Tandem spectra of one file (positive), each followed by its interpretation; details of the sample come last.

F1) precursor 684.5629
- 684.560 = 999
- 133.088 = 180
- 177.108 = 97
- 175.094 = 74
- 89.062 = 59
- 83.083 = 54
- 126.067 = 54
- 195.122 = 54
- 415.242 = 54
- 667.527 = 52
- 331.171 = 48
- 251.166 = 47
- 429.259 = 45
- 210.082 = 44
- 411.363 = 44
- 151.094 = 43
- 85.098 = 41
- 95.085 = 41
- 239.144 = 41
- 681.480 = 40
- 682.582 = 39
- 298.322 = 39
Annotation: Best ion formula, uncertain: C36H78NO10+. RT = 498 s

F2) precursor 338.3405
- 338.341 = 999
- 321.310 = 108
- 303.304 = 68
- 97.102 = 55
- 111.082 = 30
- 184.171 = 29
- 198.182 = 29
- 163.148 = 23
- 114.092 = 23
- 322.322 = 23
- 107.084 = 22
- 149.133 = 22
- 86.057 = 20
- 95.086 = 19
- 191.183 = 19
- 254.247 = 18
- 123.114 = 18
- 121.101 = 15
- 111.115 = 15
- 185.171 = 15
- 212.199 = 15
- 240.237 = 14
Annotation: The ion is C22H44NO+. RT = 499 s

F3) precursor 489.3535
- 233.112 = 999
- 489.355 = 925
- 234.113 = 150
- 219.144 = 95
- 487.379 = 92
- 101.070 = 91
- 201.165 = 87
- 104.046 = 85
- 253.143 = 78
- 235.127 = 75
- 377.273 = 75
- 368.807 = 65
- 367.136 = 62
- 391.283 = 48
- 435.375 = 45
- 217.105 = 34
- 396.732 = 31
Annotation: Best ion formula, uncertain: C30H49O5+. A better scan would help confirm this. Much of the strong signal is not assigned to this ion. RT = 492 s

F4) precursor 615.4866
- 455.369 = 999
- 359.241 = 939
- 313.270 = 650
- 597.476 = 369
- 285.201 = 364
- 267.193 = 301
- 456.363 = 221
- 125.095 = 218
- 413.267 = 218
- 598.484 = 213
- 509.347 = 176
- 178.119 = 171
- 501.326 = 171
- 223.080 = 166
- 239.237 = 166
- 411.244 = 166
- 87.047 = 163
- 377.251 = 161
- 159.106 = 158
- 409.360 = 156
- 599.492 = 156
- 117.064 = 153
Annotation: Precursor loses H2O to 597.476. RT = 495 s

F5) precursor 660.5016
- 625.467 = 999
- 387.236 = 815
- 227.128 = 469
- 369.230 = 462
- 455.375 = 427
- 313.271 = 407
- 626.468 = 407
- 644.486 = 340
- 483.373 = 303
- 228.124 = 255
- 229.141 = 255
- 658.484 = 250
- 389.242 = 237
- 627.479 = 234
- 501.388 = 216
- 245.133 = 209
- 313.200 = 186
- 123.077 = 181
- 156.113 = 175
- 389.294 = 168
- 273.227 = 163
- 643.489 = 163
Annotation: The ion is C36H70NO9+. A better scan would help confirm this. RT = 489 s.
Annotated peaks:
- m/z 227.128 C12H19O4+
- m/z 228.124 C11H18NO4+
- m/z 245.133 C19H17+
- m/z 313.200 C17H29O5+
- m/z 387.236 C20H35O7+
- m/z 455.375 C27H51O5+
- m/z 625.467 C36H65O8+ loss of H2O + NH3

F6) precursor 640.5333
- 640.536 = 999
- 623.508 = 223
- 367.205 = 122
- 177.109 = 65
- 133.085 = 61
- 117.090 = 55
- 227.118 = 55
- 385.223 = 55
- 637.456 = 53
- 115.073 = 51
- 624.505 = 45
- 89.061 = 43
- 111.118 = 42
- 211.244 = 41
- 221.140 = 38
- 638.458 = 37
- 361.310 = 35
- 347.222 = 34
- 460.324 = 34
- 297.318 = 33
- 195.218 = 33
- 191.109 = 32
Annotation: Best ion formula, uncertain: C34H74NO9+. RT = 499 s

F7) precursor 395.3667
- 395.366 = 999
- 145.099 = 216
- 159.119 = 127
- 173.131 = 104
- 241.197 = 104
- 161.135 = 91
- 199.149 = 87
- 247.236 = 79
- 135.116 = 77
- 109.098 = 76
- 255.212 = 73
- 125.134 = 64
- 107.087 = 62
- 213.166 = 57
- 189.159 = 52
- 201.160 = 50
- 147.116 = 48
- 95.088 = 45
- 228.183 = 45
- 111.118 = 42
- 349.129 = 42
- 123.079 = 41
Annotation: Best ion formula, uncertain: C29H47+. A better scan would help confirm this. RT = 497 s

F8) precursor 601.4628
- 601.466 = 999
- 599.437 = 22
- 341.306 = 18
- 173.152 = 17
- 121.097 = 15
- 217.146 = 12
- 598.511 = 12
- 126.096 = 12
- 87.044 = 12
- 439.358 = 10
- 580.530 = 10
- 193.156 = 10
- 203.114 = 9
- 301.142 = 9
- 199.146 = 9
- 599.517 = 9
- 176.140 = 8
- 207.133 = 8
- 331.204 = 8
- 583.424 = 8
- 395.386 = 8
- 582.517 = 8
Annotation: Best ion formula, uncertain: C32H66NaO8+. This ion alone may not settle the call. RT = 499 s

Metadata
Organism: Homo sapiens
Instrument: maXis
Study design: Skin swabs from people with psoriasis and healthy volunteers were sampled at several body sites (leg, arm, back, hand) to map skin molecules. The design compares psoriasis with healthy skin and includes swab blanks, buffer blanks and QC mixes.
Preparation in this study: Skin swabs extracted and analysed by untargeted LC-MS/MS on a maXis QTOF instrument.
Clinical group: psoriasis
Material: skin swab
Title: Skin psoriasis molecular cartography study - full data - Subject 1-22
